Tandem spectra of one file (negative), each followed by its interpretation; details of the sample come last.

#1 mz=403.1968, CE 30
mz:57.0345, h:278, label:C3H5O-
mz:59.0138, h:1000, label:C2H3O2-
mz:93.6864, h:185
mz:113.0607, h:287, label:C6H9O2-
mz:115.6268, h:186
The ion is C19H31O9-. The spectrum may be mixed. It comes off at 774 s.

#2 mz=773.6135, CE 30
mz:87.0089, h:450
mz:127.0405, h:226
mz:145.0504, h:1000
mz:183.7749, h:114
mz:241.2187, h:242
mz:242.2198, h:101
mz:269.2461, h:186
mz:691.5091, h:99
Formula: undetermined. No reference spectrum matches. It comes off at 774 s.

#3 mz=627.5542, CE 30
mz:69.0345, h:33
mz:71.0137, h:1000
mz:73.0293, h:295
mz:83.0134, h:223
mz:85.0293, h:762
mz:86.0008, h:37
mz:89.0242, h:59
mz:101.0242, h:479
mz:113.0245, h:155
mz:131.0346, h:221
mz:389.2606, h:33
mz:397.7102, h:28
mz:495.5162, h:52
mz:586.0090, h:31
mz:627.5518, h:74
Candidate ion formulas, none certain: C38H75O6- (87% of fragment height). Under C38H75O6-: assigned ions: 131.0346 C5H7O4-, 113.0245 C5H5O3-, 101.0242 C4H5O3-, 89.0242 C3H5O3-, 85.0293 C4H5O2-, 83.0134 C4H3O2-, 73.0293 C3H5O2-, 71.0137 C3H3O2-. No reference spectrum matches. It comes off at 775 s.

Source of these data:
Species: Caenorhabditis elegans
Mass spectrometer: Thermo Orbitrap ID-X Tribrid
Material: whole worms (day 1 adults)
Method: negative mode lipidomics, C18
Time: day 1 adult
Medium: NGM plates with OP50, 51 mM NaCl
Genotype: wild type
This injection: sample source: C.Elegans tissue
Dataset: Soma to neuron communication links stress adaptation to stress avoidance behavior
